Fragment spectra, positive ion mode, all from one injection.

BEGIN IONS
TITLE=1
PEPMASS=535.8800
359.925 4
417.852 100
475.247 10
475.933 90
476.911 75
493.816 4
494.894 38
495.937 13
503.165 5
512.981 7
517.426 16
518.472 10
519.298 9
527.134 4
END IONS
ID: Likely inorganic or metal-containing ion. (p = 0.65). Elutes at 995 s.

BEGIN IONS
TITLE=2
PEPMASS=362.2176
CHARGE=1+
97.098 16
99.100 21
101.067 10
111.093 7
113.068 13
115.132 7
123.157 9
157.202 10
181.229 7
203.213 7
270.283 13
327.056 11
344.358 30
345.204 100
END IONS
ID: The ion is C17H32NO7+. A better scan would help confirm this. Elutes at 1004 s.

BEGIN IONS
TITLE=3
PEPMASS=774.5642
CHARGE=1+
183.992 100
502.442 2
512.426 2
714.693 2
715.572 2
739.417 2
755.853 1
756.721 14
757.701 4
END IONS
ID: Probably PS 36:0, C42H82NO10P, as [M+H-H2O]+. (p = 0.71). Elutes at 1007 s.

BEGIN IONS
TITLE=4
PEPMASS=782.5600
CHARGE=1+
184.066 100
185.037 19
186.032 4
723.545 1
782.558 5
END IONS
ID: Tentative composition C44H79NO8P+. What was isolated is the M+2 isotope of that ion. Elutes at 1016 s.

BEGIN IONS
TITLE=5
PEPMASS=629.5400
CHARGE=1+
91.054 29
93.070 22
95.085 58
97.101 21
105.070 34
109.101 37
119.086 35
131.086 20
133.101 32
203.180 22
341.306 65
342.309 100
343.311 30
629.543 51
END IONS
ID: Tentative composition C41H71O4+. What was isolated is the M+2 isotope of that ion. (p = 0.74). Elutes at 1021 s.

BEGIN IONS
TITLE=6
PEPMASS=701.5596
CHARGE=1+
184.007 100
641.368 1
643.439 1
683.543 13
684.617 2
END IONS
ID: Probably SM 34:2;O2, C39H77N2O6P, as [M+H]+. A better scan would help confirm this. (p = 0.79). Elutes at 1028 s.

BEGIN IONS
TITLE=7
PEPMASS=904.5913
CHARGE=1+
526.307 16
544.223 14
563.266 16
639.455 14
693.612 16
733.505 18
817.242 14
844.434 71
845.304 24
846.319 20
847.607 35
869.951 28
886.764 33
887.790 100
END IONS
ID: Tentative composition C47H87NO13P+. A better scan would help confirm this. Elutes at 1030 s.

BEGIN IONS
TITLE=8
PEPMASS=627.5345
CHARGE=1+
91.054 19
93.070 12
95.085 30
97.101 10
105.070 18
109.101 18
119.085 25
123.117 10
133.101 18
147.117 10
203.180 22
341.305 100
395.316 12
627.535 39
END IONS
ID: Main product ions: 341.305 C21H41O3+, 203.180 C15H23+, 119.085 C9H11+, 95.085 C7H11+. Tentative composition C41H71O4+. Elutes at 1032 s.

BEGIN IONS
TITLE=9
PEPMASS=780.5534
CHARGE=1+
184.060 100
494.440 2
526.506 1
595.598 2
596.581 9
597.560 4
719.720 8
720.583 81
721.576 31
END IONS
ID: C44H79NO8P+; most likely C44H78NO8P as [M+H]+. No structure assigned. Elutes at 1032 s.

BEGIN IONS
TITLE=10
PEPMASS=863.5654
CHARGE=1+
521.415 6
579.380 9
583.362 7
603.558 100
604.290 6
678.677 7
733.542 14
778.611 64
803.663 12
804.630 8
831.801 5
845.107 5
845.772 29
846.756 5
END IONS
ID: Tentative composition C45H84O13P+. A better scan would help confirm this. (p = 0.73). Elutes at 1038 s.

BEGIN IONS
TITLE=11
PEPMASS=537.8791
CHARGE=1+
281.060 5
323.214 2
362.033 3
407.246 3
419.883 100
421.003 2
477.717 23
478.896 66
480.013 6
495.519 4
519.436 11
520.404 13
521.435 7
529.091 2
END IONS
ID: Likely inorganic or metal-containing ion. (p = 0.80). Elutes at 1046 s.

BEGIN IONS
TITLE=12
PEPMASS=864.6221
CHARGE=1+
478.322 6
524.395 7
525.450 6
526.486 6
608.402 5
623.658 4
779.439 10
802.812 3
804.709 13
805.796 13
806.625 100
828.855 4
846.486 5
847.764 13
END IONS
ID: Tentative composition C46H90NO11S+. A better scan would help confirm this. Elutes at 1047 s.

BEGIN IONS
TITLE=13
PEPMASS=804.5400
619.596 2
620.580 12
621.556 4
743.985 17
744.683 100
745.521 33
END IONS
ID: Tentative composition C44H78NNaO8P+. What was isolated is the M+2 isotope of that ion. Elutes at 1052 s.

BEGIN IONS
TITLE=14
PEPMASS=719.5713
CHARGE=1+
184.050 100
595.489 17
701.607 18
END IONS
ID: C39H80N2O7P+; most likely C39H79N2O7P as [M+H]+. No structure assigned. A better scan would help confirm this. (p = 0.77). Elutes at 1055 s.

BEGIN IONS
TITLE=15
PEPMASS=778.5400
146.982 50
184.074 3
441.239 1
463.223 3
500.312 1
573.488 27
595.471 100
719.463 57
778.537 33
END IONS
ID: Fragments: 719.463 C39H69NaO8P+, 146.982 C2H5NaO4P+. Tentative composition C42H78NNaO8P+. Class: Glycerophospholipids. (p = 0.51). Elutes at 1058 s.

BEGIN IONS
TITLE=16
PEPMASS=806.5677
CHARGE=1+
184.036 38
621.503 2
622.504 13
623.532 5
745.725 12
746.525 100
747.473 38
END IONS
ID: C46H81NO8P+; most likely C46H80NO8P as [M+H]+. No structure assigned. (p = 0.81). Elutes at 1063 s.

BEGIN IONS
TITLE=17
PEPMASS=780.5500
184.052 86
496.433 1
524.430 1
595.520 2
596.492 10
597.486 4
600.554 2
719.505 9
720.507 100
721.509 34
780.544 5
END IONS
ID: A weak lead: PC 36:5, C44H78NO8P, [M+H]+. A better scan would help confirm this. (p = 0.62). Elutes at 1065 s.

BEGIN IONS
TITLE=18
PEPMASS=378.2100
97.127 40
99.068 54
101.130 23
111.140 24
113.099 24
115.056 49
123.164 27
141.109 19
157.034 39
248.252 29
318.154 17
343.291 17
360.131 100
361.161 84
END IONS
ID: Tentative composition C17H32NO8+. A better scan would help confirm this. Elutes at 1069 s.

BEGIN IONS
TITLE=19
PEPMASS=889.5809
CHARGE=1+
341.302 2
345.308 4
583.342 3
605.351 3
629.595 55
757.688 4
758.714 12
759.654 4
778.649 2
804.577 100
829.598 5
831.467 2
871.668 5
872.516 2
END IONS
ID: Probably PI 38:3, C47H85O13P, as [M+H]+. A better scan would help confirm this. (p = 0.75). Elutes at 1073 s.

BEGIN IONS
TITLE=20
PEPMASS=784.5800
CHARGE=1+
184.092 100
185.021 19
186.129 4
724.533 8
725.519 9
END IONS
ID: Tentative composition C44H83NO8P+. A better scan would help confirm this. Much of the strong signal is not assigned to this ion. Elutes at 1078 s.

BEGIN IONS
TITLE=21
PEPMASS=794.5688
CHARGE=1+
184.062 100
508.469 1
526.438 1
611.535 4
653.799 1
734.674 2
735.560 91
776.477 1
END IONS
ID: Tentative composition C45H81NO8P+. A better scan would help confirm this. Elutes at 1080 s.

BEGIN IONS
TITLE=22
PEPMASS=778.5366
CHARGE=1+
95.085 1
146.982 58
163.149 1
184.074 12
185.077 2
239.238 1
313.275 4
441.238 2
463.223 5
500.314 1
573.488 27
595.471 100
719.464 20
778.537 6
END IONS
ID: Tentative composition C42H78NNaO8P+. Class: Glycerophospholipids. (p = 0.51). Elutes at 1081 s.

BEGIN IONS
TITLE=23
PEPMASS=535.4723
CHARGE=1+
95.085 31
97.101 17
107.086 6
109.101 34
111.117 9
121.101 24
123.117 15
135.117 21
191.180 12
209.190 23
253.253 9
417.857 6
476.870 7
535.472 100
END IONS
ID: Peaks explained: 209.190 C14H25O+, 135.117 C10H15+, 121.101 C9H13+, 109.101 C8H13+, 97.101 C7H13+, 95.085 C7H11+. Tentative composition C34H63O4+. Elutes at 1087 s.

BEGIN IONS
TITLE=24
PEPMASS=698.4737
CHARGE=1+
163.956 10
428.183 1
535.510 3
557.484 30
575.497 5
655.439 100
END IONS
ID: The ion is C36H70NNaO8P+. A better scan would help confirm this. Much of the strong signal is not assigned to this ion. Elutes at 1089 s.

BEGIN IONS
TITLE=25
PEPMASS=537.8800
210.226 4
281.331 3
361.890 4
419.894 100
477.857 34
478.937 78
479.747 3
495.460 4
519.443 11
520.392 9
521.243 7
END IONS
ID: Likely inorganic or metal-containing ion. (p = 0.80). Elutes at 1091 s.

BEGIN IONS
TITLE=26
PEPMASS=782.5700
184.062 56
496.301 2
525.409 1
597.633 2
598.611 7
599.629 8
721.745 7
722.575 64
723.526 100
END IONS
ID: Tentative composition C44H81NO8P+. Elutes at 1147 s.

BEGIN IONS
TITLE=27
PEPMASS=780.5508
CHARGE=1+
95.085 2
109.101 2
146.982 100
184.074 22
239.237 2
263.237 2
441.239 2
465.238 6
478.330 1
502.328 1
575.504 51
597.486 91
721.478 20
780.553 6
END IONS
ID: Main product ions: 721.478 C39H71NaO8P+, 465.238 C23H39NaO6P+, 146.982 C2H5NaO4P+. C42H80NNaO8P+; most likely C42H80NO8P as [M+Na]+. No structure assigned. Class: Glycerophospholipids. (p = 0.83). Elutes at 1152 s.

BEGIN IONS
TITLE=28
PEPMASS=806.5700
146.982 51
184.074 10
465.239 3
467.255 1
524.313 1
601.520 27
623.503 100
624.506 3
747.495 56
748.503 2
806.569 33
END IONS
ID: Probably PC 36:3, C44H82NO8P, as [M+Na]+. (p = 0.84). Elutes at 1153 s.

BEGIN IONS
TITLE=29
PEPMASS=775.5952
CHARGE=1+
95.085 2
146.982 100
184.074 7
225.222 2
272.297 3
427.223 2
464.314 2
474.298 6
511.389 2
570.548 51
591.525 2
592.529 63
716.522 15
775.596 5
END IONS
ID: Tentative composition C42H84N2O8P+. Class: Glycerophospholipids. A better scan would help confirm this. (p = 0.77). Elutes at 1167 s.

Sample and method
Instrument: LTQ Velos ETD
Study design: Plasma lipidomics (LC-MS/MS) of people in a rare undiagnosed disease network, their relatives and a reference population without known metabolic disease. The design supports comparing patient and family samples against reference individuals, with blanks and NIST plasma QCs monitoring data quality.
Method: LC-MS/MS lipidomics positive mode
Run type: pooled QC
Dataset: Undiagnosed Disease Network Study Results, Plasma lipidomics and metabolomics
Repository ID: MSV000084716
